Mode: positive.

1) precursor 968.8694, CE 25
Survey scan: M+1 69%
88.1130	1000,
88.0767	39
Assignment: Tentative composition C62H114NO6+. Likely class: Glycerolipids. Confidence 0.83. Retention time: 16.7 min.

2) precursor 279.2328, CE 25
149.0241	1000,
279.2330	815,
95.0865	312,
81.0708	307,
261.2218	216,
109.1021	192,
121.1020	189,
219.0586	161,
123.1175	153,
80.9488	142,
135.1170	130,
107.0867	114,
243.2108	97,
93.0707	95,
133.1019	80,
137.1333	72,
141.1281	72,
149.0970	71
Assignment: Ion formula C18H31O2+; adduct and structure open. May be an in-source fragment. The spectrum may be mixed. Retention time: 16.7 min.

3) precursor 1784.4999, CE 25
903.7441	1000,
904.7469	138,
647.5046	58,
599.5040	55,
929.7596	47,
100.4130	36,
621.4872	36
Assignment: Ion formula C114H200NaO12+; adduct and structure open. This ion alone may not settle the call. Some main peaks are unassigned, so the spectrum may be mixed. Retention time: 16.7 min.

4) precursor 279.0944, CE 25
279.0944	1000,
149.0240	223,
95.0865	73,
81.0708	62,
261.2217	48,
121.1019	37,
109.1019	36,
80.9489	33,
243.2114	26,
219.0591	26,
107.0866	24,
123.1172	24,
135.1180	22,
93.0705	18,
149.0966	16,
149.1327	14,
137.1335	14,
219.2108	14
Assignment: Tentative composition C18H16OP+. The spectrum may be mixed. Retention time: 16.7 min.

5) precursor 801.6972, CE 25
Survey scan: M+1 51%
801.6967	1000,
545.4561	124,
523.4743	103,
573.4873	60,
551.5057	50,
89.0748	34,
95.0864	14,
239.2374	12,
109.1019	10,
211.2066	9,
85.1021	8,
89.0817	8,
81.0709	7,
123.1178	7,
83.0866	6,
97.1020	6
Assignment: Ion formula C49H94NaO6+; adduct and structure open. Retention time: 16.8 min.

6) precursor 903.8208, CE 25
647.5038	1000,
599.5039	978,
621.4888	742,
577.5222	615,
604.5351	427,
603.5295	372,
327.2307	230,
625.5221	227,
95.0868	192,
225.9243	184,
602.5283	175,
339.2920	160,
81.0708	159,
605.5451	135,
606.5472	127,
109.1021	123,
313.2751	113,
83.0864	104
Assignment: Tentative composition C56H107N2O6+. This ion alone may not settle the call. Confidence 0.83. The spectrum may be mixed. Retention time: 16.8 min.
Annotated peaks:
  81.0708 C6H9+
  83.0864 C6H11+
  95.0868 C7H11+
  109.1021 C8H13+
  313.2751 C19H37O3+
  327.2307 C17H31N2O4+
  339.2920 C21H39O3+
  577.5222 C37H69O4+
  599.5039 C34H67N2O6+
  604.5351 C38H70NO4+
  605.5451 C38H71NO4+•
  621.4888 C36H65N2O6+
  625.5221 C36H69N2O6+

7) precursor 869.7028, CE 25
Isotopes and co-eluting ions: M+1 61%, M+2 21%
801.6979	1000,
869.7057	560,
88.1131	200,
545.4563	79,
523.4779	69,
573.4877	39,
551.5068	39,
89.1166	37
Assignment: Ion formula C53H98KO6+; adduct and structure open. This ion alone may not settle the call. Retention time: 16.8 min.

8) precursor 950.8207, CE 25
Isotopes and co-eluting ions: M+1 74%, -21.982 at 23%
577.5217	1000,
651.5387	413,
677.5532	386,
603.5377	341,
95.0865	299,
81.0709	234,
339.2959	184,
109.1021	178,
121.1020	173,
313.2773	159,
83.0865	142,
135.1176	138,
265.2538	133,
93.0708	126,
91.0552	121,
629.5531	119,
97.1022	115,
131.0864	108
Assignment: Tentative composition C59H109NNaO6+. This ion alone may not settle the call. Confidence 0.85. Retention time: 16.8 min.
Annotated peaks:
  81.0709 C6H9+
  83.0865 C6H11+
  91.0552 C7H7+
  93.0708 C7H9+
  95.0865 C7H11+
  97.1022 C7H13+
  109.1021 C8H13+
  121.1020 C9H13+
  131.0864 C10H11+
  135.1176 C10H15+
  265.2538 C18H33O+
  313.2773 C19H37O3+
  339.2959 C24H37N+•
  651.5387 C41H72NaO4+
  677.5532 C43H74NaO4+

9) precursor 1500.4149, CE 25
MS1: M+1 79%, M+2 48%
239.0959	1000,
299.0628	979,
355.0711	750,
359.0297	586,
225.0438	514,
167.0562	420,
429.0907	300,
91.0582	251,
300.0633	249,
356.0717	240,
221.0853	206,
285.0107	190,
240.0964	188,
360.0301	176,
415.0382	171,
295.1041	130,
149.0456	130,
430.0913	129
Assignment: Reads as siloxane background ion. Confidence 0.95. Retention time: 16.8 min.

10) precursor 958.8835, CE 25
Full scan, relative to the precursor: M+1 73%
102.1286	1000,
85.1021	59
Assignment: Tentative composition C61H116NO6+. Confidence 0.82. Retention time: 16.8 min.
Annotated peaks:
  85.1021 C6H13+

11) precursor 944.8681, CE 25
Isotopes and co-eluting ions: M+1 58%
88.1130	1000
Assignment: Tentative composition C60H114NO6+. Confidence 0.82. Retention time: 16.8 min.

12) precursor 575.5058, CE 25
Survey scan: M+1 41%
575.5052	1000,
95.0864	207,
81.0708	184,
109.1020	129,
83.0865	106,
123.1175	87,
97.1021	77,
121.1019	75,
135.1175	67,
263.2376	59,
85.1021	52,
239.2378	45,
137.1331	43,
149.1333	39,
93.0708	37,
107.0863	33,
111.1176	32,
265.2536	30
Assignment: Ion C37H67O4+, likely [M+H-H2O]+ of C37H68O5; structure open. Likely class: Glycerolipids. Confidence 0.91. Retention time: 16.8 min.
Annotated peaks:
  81.0708 C6H9+
  83.0865 C6H11+
  85.1021 C6H13+
  93.0708 C7H9+
  95.0864 C7H11+
  97.1021 C7H13+
  107.0863 C8H11+
  109.1020 C8H13+
  111.1176 C8H15+
  121.1019 C9H13+
  123.1175 C9H15+
  135.1175 C10H15+
  137.1331 C10H17+
  149.1333 C11H17+
  575.5052 C37H67O4+ (precursor)

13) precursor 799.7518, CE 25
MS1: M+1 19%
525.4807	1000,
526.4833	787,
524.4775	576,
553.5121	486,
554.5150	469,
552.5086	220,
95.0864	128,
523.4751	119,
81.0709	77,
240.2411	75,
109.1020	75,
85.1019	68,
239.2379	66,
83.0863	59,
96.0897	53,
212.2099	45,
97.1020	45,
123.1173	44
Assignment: Tentative composition C48H99N2O6+. This ion alone may not settle the call. Retention time: 16.8 min.

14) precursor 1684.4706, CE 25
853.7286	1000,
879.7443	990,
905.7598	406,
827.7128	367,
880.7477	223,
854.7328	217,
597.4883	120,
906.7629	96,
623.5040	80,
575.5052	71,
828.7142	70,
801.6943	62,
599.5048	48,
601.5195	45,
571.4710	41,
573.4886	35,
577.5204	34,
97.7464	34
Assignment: Ion formula C106H196NaO12+; adduct and structure open. This ion alone may not settle the call. Some main peaks are unassigned, so the spectrum may be mixed. Retention time: 16.8 min.

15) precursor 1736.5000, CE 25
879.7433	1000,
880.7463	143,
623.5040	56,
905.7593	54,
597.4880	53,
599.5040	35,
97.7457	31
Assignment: Ion formula C110H200NaO12+; adduct and structure open. This ion alone may not settle the call. Some main peaks are unassigned, so the spectrum may be mixed. Retention time: 16.8 min.

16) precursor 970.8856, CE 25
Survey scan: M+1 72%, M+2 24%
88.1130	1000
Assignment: Tentative composition C62H116NO6+. A better scan would help confirm this. Confidence 0.89. Retention time: 16.8 min.

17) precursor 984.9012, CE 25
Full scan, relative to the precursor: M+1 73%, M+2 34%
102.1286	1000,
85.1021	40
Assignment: Tentative composition C63H118NO6+. Confidence 0.86. Retention time: 16.8 min.

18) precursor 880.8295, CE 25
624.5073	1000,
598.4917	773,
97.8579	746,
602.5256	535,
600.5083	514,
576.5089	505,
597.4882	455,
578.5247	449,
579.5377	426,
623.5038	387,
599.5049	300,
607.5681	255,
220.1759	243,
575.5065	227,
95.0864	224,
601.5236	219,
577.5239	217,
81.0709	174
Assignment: Tentative composition C55H108NO6+. The selected precursor is its M+2 isotope peak. The spectrum may be mixed. Retention time: 16.8 min.

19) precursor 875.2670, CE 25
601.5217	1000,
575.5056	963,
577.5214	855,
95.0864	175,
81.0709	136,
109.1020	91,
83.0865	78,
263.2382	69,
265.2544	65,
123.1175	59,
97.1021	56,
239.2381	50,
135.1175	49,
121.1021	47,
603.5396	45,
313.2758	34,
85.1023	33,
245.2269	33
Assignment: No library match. No confident formula. By mass alone: 123.1175 C9H15+, 109.1020 C8H13+, 97.1021 C7H13+, 95.0864 C7H11+, 83.0865 C6H11+, 81.0709 C6H9+. The spectrum may be mixed. Retention time: 16.9 min.

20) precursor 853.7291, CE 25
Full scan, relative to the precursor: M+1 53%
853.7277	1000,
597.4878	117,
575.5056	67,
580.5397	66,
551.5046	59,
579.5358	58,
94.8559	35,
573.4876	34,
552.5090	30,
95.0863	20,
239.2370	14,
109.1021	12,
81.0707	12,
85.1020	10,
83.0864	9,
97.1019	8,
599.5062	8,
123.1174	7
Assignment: Tentative composition C53H98NaO6+. Retention time: 16.9 min.
Annotated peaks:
  81.0707 C6H9+
  83.0864 C6H11+
  85.1020 C6H13+
  95.0863 C7H11+
  97.1019 C7H13+
  109.1021 C8H13+
  123.1174 C9H15+
  551.5046 C33H68NaO4+
  573.4876 C35H66NaO4+
  575.5056 C35H68NaO4+
  579.5358 C35H72NaO4+
  597.4878 C37H66NaO4+
  853.7277 C53H98NaO6+ (precursor)

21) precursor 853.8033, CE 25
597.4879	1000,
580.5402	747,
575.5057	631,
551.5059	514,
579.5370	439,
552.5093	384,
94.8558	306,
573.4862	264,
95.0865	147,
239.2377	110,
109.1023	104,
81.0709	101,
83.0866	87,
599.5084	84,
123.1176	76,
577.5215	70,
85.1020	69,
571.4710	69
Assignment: Tentative composition C52H105N2O6+. This ion alone may not settle the call. The spectrum may be mixed. Retention time: 16.9 min.

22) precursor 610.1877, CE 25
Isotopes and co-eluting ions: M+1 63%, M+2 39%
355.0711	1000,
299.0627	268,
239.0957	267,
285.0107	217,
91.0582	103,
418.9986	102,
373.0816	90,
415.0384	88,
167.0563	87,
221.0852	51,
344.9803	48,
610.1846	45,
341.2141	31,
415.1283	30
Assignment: Reads as siloxane background ion. Confidence 0.95. Retention time: 16.9 min.

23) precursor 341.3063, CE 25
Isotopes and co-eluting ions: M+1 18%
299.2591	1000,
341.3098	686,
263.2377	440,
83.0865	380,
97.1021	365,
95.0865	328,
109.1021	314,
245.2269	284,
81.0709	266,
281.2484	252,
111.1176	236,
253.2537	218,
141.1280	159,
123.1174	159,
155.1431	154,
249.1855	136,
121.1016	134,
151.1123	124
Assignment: Ion C21H41O3+, likely [M+H]+ of C21H40O3; structure open. Confidence 0.84. Retention time: 16.9 min.
Annotated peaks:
  81.0709 C6H9+
  83.0865 C6H11+
  95.0865 C7H11+
  97.1021 C7H13+
  109.1021 C8H13+
  111.1176 C8H15+
  121.1016 C9H13+
  123.1174 C9H15+
  141.1280 C9H17O+
  151.1123 C10H15O+
  253.2537 C17H33O+ loss of C4H8O2
  341.3098 C21H41O3+ (precursor)

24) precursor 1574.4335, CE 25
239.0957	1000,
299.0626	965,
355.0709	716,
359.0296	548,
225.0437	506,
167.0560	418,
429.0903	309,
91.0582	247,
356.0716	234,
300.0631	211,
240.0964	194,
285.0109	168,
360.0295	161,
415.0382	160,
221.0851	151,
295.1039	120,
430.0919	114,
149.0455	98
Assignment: Reads as siloxane background ion. Confidence 0.95. Retention time: 16.9 min.

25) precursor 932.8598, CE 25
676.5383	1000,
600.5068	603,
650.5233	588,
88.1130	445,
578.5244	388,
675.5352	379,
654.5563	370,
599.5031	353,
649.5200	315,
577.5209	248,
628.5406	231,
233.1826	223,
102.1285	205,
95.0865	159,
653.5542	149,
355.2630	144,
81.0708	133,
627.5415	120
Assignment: Ion formula C59H112NO6+; adduct and structure open. The selected precursor is its M+2 isotope peak. The spectrum may be mixed. Retention time: 16.9 min.

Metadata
Organism or sample type: Mus musculus
Instrument: Thermo Q Exactive Plus Orbitrap
Time: 16 weeks
Method: positive mode, reversed phase C18
Genotype: wild type
Treatment: high-fat diet
Material: liver
Run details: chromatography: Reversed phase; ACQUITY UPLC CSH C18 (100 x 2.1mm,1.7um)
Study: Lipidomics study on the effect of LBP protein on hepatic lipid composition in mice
